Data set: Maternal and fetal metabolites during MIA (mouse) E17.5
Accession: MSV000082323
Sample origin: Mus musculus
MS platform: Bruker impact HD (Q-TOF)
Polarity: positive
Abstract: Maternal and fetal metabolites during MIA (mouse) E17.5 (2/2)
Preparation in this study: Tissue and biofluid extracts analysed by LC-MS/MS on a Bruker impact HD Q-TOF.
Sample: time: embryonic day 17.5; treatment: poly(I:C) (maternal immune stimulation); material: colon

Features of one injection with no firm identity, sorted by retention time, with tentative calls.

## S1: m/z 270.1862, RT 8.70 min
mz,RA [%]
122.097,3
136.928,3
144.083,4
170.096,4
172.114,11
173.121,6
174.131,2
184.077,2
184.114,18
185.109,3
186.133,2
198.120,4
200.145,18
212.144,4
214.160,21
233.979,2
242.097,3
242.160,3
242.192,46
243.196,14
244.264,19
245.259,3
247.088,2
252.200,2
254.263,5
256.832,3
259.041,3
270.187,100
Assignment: Likely formula C18H23NO ([M+H]+, ion C18H24NO+). This scan alone may not settle the call.
Peak assignments: 122.097: C8H12N+ (loss of C10H12O) | 173.121: C12H15N+• | 184.077: C12H10NO+ (loss of C6H14) | 200.145: C14H18N+ (loss of C4H6O) | 212.144: C15H18N+ (loss of C3H6O) | 214.160: C15H20N+ (loss of C3H4O) | 242.192: C17H24N+ (loss of CO) | 270.187: precursor

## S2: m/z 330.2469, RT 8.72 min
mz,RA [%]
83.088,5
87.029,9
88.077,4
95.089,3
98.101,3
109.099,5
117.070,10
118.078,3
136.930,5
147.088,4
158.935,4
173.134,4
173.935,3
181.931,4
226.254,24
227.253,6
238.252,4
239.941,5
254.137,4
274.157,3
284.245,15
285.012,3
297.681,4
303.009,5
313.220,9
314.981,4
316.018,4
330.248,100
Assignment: Ion formula probably C18H36NO2S+.

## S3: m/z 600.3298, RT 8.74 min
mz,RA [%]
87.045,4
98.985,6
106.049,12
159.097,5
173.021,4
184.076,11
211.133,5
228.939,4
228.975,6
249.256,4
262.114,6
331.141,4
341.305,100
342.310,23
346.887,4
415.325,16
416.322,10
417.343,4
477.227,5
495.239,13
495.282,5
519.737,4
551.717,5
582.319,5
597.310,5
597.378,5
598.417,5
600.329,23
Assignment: Ion formula probably C30H51NO9P+. Class: Glycerophospholipids.
Peak assignments: 87.045: C4H7O2+ | 98.985: H4O4P+ | 184.076: C12H10NO+ | 228.975: C4H6O9P+ | 341.305: C21H41O3+ | 415.325: C27H43O3+ (loss of C3H8NO6P) | 477.227: C22H38O9P+ (loss of C8H13N) | 495.239: C25H38NO7P+• | 600.329: precursor

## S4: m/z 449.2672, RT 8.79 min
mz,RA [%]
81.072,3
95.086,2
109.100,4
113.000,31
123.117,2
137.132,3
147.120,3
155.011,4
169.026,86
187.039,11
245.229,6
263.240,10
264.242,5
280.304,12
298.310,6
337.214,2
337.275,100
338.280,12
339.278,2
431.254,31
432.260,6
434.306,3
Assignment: Composition C22H42O7P+; not identified further. This scan alone may not settle the call.

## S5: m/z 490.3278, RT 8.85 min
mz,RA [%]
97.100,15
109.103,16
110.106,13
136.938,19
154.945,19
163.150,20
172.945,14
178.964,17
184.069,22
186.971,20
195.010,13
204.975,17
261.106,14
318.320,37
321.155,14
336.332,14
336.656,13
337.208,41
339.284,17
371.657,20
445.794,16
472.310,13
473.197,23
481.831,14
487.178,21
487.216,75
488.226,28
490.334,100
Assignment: Ion formula probably C25H49NO6P+. This scan alone may not settle the call. Much of the strong signal is not assigned to this ion.

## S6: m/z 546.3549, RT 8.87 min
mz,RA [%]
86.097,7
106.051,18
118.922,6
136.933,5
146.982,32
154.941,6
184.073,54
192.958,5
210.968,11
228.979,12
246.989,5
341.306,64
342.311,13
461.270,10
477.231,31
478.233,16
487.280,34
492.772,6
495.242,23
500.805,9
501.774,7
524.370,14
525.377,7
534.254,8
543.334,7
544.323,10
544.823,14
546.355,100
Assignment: A weak lead: LPC 18:0, C26H54NO7P, [M+Na]+.
Peak assignments: 86.097: C5H12N+ | 106.051: C3H8NO3+ | 146.982: C2H5NaO4P+ | 341.306: C21H41O3+ | 487.280: C23H45NaO7P+ (loss of C3H9N) | 546.355: precursor

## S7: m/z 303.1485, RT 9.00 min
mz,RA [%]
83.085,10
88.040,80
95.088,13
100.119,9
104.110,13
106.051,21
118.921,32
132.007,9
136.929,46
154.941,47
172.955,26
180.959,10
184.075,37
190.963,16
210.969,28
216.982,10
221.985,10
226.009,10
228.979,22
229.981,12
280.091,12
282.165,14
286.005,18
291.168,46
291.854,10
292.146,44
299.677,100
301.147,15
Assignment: Low-mass fragments fit 106.051 C3H8NO3+, 88.040 C3H6NO2+. Formula: undetermined. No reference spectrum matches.

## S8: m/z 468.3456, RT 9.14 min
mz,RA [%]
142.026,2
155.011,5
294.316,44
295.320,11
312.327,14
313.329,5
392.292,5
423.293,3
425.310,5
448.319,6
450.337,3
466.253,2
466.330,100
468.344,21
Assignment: Composition C23H51NO6P+; not identified further.

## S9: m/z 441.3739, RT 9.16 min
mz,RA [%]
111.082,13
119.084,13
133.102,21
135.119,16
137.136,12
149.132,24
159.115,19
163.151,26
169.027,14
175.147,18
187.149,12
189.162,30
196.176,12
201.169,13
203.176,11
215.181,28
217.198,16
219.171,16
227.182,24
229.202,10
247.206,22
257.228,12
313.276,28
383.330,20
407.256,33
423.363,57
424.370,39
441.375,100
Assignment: Composition C30H49O2+; not identified further.

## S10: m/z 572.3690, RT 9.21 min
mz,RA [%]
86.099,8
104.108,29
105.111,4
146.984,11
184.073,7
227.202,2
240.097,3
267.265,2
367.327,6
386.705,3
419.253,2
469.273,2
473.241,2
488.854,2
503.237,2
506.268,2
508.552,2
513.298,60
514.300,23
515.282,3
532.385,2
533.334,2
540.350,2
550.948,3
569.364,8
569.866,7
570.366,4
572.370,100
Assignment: A weak lead: LPC 20:1, C28H56NO7P, [M+Na]+. This scan alone may not settle the call.
Peak assignments: 104.108: C5H14NO+ | 513.298: C25H47NaO7P+ (loss of C3H9N) | 572.370: precursor

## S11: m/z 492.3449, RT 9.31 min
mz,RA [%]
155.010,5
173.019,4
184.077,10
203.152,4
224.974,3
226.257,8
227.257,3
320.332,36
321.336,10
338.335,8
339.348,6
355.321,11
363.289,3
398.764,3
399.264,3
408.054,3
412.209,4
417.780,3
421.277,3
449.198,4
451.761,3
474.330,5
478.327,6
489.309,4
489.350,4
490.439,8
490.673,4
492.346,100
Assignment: Ion formula probably C25H51NO6P+. This scan alone may not settle the call.

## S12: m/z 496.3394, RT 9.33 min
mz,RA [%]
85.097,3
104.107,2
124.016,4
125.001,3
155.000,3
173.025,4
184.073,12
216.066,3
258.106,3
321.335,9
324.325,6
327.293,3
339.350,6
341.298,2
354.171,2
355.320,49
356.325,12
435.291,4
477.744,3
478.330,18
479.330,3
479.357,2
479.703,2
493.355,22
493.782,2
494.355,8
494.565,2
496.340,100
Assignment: Composition C24H51NO7P+; not identified further.

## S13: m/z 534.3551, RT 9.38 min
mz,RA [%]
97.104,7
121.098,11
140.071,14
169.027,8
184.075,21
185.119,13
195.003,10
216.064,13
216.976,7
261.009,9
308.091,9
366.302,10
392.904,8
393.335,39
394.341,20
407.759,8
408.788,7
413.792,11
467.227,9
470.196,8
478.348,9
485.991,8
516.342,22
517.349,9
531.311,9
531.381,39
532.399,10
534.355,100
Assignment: Ion formula probably C27H53NO7P+. This scan alone may not settle the call.

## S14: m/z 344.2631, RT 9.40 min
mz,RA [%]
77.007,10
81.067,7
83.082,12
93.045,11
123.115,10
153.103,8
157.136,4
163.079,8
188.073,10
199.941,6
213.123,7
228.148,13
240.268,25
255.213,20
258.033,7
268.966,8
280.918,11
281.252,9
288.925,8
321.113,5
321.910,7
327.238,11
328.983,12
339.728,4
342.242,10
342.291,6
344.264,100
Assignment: Mass differences fit NH3 to 327.238. Low-mass fragments fit 93.045 C5H5N2+. Formula: undetermined. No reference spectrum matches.

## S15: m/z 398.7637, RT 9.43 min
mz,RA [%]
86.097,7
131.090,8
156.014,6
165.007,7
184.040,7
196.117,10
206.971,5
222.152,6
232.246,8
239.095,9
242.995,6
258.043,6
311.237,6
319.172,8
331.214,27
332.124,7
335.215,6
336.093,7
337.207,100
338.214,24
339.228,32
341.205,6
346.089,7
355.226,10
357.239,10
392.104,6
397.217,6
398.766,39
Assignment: Low-mass fragments fit 86.097 C5H12N+. Formula: undetermined. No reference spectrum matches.

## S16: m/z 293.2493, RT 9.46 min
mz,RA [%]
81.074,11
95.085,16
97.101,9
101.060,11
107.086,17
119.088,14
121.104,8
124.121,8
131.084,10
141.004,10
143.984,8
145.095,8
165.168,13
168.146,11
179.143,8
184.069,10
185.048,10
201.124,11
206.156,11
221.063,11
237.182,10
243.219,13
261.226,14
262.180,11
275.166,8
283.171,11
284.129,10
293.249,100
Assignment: Composition C19H33O2+; not identified further. This scan alone may not settle the call.

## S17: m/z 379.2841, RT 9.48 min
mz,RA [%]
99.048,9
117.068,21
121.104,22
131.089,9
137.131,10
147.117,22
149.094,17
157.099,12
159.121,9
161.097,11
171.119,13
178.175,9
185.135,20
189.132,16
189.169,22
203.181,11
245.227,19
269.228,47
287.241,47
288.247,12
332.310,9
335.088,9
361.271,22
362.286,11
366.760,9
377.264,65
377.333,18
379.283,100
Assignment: Low-mass fragments fit 147.117 C11H15+. Formula: undetermined. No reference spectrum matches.

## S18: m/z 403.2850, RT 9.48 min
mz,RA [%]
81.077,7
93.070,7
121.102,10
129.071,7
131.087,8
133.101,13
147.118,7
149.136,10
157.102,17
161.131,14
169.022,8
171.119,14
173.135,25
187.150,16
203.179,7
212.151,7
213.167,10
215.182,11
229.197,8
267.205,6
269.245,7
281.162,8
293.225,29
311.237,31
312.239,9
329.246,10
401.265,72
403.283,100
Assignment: Low-mass fragments fit 157.102 C12H13+, 147.118 C11H15+, 133.101 C10H13+, 131.087 C10H11+, 129.071 C10H9+, 121.102 C9H13+, 93.070 C7H9+. Formula: undetermined. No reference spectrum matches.

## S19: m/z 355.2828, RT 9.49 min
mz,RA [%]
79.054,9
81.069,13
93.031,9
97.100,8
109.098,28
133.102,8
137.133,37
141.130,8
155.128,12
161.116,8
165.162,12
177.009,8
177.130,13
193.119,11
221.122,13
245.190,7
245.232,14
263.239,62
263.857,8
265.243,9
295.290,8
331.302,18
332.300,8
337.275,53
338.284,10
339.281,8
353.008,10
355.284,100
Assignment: Low-mass fragments fit 137.133 C10H17+, 133.102 C10H13+, 79.054 C6H7+. Formula: undetermined. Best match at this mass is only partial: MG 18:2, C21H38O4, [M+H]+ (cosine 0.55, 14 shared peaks).
